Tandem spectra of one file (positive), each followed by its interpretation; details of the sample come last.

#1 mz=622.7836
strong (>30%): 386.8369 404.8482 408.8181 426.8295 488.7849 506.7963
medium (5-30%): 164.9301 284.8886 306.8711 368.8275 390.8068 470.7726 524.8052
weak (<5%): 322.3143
Reads as inorganic or metal-containing ion.

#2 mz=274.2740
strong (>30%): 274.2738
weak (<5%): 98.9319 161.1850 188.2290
Ion formula probably C16H36NO2+.

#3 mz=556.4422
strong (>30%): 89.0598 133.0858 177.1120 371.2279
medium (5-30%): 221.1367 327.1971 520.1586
Likely Octaethylene glycol monododecyl ether, CCCCCCCCCCCCOCCOCCOCCOCCOCCOCCOCCOCCO or a close isomer (C28H58O9, [M+NH4]+). Class: Organooxygen compounds.
Peaks:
- 371.2279: C16H35O9+
- 177.1120: C8H17O4+
- 133.0858: C6H13O3+
- 89.0598: C4H9O2+
Structure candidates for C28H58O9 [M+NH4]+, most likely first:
- Octaethylene glycol monododecyl ether, CCCCCCCCCCCCOCCOCCOCCOCCOCCOCCOCCOCCO: 0.75
- none of these: 0.25

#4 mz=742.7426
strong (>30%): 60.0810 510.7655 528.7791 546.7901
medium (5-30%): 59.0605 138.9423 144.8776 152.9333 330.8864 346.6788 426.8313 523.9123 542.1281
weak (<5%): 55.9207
Small ions: 60.0810 C3H10N+, 59.0605 C2H7N2+. Formula: undetermined. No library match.

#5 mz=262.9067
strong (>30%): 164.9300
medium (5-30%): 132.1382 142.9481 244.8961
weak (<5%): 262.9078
Reads as inorganic or metal-containing ion.

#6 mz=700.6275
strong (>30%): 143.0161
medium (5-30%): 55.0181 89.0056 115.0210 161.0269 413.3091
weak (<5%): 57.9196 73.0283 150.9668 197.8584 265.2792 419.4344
Small ions: 55.0181 C3H3O+. Formula candidates: C42H86NO4S+ (score 0.34, explains 74%). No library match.

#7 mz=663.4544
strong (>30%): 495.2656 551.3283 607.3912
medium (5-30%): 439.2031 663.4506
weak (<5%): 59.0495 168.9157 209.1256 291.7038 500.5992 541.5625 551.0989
Likely Tris(2,4-di-tert-butylphenyl)phosphate, CC(C)(C)c1ccc(OP(=O)(Oc2ccc(C(C)(C)C)cc2C(C)(C)C)Oc2ccc(C(C)(C)C)cc2C(C)(C)C)c(C(C)(C)C)c1 (C42H63O4P, [M+H]+). Class: Organic phosphoric acids and derivatives.
Peaks:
- 663.4506: C42H64O4P+ (precursor)
- 607.3912: C38H56O4P+
- 551.3283: C34H48O4P+
- 495.2656: C30H40O4P+
- 439.2031: C26H32O4P+
Structure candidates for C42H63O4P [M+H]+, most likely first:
- Tris(2,4-di-tert-butylphenyl)phosphate, CC(C)(C)c1ccc(OP(=O)(Oc2ccc(C(C)(C)C)cc2C(C)(C)C)Oc2ccc(C(C)(C)C)cc2C(C)(C)C)c(C(C)(C)C)c1: 0.79
- tris(3,5-ditert-butylphenyl) phosphate, CC(C)(C)c1cc(OP(=O)(Oc2cc(C(C)(C)C)cc(C(C)(C)C)c2)Oc2cc(C(C)(C)C)cc(C(C)(C)C)c2)cc(C(C)(C)C)c1: 0.04
- none of these: 0.17

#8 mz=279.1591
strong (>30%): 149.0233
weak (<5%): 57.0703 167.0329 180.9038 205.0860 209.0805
Tentatively MEHP, CCCCC(CC)COC(=O)c1ccccc1C(=O)O (C16H22O4, [M+H]+). Class: Benzene and substituted derivatives.
Peaks:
- 149.0233: C8H5O3+
Structure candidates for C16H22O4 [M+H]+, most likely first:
- MEHP, CCCCC(CC)COC(=O)c1ccccc1C(=O)O: 0.65
- Octyl hydrogen phthalate, CCCCCCCCOC(=O)c1ccccc1C(=O)O: 0.04
- none of these: 0.31

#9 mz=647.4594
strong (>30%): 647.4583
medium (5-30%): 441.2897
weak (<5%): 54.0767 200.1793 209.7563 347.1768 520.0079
Ion formula probably C42H64O3P+.

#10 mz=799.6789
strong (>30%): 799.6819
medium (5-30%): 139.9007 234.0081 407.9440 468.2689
The ion is C49H92NaO6+. Another ion of the same compound would help confirm this.

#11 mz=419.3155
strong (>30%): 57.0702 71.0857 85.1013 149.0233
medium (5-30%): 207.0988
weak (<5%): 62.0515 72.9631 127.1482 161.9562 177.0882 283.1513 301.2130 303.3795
Formula candidates: C26H43O4+ (score 0.84, explains 68%). Top candidate: [M+H]+ of C26H42O4. If C26H43O4+: assigned ions: 149.0233 C8H5O3+, 85.1013 C6H13+, 71.0857 C5H11+, 57.0702 C4H9+. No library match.

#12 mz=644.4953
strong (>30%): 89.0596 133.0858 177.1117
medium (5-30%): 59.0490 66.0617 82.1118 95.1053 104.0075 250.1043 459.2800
C32H70NO11+; most likely C32H66O11 as [M+NH4]+. No structure assigned. Class: Organooxygen compounds.
Peaks:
- 459.2800: C20H43O11+
- 177.1117: C8H17O4+
- 133.0858: C6H13O3+
- 89.0596: C4H9O2+
- 59.0490: C3H7O+
Structure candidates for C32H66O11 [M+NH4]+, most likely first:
- CCCCCCCCCCCCOCCOCCOCCOCCOCCOCCOCCOCCOCCOCCO: 0.37
- CC(C)CC(C)CC(CC(C)C)OCCOCCOCCOCCOCCOCCOCCOCCOCCOCCO: 0.06
- CCCCCCCCCCC(C)OCCOCCOCCOCCOCCOCCOCCOCCOCCOCCO (in silico): 0.04
- none of these: 0.53

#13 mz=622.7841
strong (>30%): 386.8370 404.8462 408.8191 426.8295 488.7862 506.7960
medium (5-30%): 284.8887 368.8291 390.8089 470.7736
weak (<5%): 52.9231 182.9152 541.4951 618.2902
Reads as inorganic or metal-containing ion.

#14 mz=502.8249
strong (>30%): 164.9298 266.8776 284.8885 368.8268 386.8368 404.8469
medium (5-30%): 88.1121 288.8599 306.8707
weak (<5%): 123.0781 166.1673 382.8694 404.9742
Reads as inorganic or metal-containing ion.

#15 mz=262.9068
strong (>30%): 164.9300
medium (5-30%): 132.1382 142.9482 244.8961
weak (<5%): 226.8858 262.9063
Reads as inorganic or metal-containing ion.

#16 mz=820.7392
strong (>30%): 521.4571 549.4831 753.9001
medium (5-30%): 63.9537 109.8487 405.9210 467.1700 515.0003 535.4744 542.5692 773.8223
Ion formula probably C51H98NO6+.

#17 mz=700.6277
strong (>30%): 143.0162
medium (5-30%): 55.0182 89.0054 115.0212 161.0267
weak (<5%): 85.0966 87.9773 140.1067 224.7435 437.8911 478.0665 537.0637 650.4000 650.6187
Ion formula probably C42H86NO4S+.
Peaks:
- 161.0267: C6H9O3S+
- 143.0162: C6H7O2S+
- 115.0212: C5H7OS+
- 89.0054: C3H5OS+
- 55.0182: C3H3O+
Structure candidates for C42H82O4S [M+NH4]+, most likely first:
- CC(C)CCCCCCCCCCCCCCCOC(=O)CCSCCC(=O)OCCCCCCCCCCCCCCCC(C)C: 0.20
- octadecyl 3-(3-octadecoxy-3-oxopropyl)sulfanylpropanoate, CCCCCCCCCCCCCCCCCCOC(=O)CCSCCC(=O)OCCCCCCCCCCCCCCCCCC: 0.11
- CCCCCCCCC(CCCCCCCC)COC(=O)CCSCCC(=O)OCC(CCCCCCCC)CCCCCCCC: 0.07
- none of these: 0.62

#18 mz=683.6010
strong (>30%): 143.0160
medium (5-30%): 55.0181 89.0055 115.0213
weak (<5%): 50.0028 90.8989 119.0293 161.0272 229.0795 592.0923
Small ions: 55.0181 C3H3O+. Formula candidates: C42H83O4S+ (score 0.13, explains 69%). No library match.

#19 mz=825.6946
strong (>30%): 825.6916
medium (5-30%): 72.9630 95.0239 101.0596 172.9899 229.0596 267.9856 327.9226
Ion formula probably C51H94NaO6+. This scan alone may not settle the call.

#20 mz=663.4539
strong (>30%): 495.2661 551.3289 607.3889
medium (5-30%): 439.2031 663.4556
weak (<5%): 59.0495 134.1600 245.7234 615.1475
Likely Tris(2,4-di-tert-butylphenyl)phosphate, CC(C)(C)c1ccc(OP(=O)(Oc2ccc(C(C)(C)C)cc2C(C)(C)C)Oc2ccc(C(C)(C)C)cc2C(C)(C)C)c(C(C)(C)C)c1 (C42H63O4P, [M+H]+). Class: Organic phosphoric acids and derivatives.
Peaks:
- 663.4556: C42H64O4P+ (precursor)
- 551.3289: C34H48O4P+
- 495.2661: C30H40O4P+
- 439.2031: C26H32O4P+
Structure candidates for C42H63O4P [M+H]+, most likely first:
- Tris(2,4-di-tert-butylphenyl)phosphate, CC(C)(C)c1ccc(OP(=O)(Oc2ccc(C(C)(C)C)cc2C(C)(C)C)Oc2ccc(C(C)(C)C)cc2C(C)(C)C)c(C(C)(C)C)c1: 0.80
- tris(3,5-ditert-butylphenyl) phosphate, CC(C)(C)c1cc(OP(=O)(Oc2cc(C(C)(C)C)cc(C(C)(C)C)c2)Oc2cc(C(C)(C)C)cc(C(C)(C)C)c2)cc(C(C)(C)C)c1: 0.04
- none of these: 0.16

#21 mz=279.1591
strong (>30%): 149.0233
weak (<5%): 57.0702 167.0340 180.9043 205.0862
C16H23O4+; most likely C16H22O4 as [M+H]+. No structure assigned. Class: Benzene and substituted derivatives.
Peaks:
- 149.0233: C8H5O3+
Structure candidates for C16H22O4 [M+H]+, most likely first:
- Dibutyl phthalate, CCCCOC(=O)c1ccccc1C(=O)OCCCC: 0.47
- Octyl hydrogen phthalate, CCCCCCCCOC(=O)c1ccccc1C(=O)O: 0.09
- Diisobutyl phthalate, CC(C)COC(=O)c1ccccc1C(=O)OCC(C)C: 0.07
- Butyl isobutyl phthalate, CCCCOC(=O)c1ccccc1C(=O)OCC(C)C: 0.05
- none of these: 0.32

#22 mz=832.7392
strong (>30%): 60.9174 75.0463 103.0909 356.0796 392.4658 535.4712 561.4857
The ion is C52H98NO6+. Much of the strong signal is not assigned to this ion.

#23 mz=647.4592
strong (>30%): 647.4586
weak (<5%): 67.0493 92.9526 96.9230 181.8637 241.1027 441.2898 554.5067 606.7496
Ion formula probably C42H64O3P+. This scan alone may not settle the call.

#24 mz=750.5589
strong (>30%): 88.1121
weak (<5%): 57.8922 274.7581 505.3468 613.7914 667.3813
Small ions: 88.1121 C5H14N+. Formula candidates: C47H77NO4P+ (score 0.10, explains 68%). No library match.

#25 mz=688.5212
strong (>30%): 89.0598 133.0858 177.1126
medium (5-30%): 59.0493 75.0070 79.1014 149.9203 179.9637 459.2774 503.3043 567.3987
C34H74NO12+; most likely C34H70O12 as [M+NH4]+. No structure assigned. Class: Organooxygen compounds.
Peaks:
- 177.1126: C8H17O4+
- 133.0858: C6H13O3+
- 89.0598: C4H9O2+
- 75.0070: C2H3O3+
- 59.0493: C3H7O+
Structure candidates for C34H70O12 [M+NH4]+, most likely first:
- CCCCCCCCCCCCOCCOCCOCCOCCOCCOCCOCCOCCOCCOCCOCCO: 0.36
- CCCCCCCCCCC(C)OCCOCCOCCOCCOCCOCCOCCOCCOCCOCCOCCO (in silico): 0.04
- none of these: 0.60

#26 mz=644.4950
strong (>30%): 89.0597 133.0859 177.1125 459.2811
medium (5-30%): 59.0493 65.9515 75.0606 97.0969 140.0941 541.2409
C32H70NO11+; most likely C32H66O11 as [M+NH4]+. No structure assigned. Class: Organooxygen compounds.
Peaks:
- 459.2811: C20H43O11+
- 177.1125: C8H17O4+
- 133.0859: C6H13O3+
- 89.0597: C4H9O2+
- 59.0493: C3H7O+
Structure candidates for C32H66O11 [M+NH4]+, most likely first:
- CCCCCCCCCCCCOCCOCCOCCOCCOCCOCCOCCOCCOCCOCCO: 0.37
- CC(C)CC(C)CC(CC(C)C)OCCOCCOCCOCCOCCOCCOCCOCCOCCOCCO: 0.06
- CCCCCCCCCCC(C)OCCOCCOCCOCCOCCOCCOCCOCCOCCOCCO (in silico): 0.04
- none of these: 0.53

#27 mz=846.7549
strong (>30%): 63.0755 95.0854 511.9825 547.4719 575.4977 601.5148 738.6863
C53H100NO6+; most likely C53H96O6 as [M+NH4]+. No structure assigned.

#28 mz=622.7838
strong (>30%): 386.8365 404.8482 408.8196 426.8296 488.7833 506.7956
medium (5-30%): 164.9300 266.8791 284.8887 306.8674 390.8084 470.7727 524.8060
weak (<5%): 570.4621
Reads as inorganic or metal-containing ion.

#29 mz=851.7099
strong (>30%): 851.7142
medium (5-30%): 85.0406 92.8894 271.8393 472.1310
The ion is C53H96NaO6+. Another ion of the same compound would help confirm this.

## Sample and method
Species: Homo sapiens
Instrument: Thermo Q Exactive Orbitrap
Preparation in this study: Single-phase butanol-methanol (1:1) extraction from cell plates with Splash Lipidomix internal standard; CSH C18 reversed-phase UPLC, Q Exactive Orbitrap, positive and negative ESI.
Material: LNCaP AI cells
Extract: butanol-methanol (1:1)
Method: positive polarity, reversed-phase C18
Sample: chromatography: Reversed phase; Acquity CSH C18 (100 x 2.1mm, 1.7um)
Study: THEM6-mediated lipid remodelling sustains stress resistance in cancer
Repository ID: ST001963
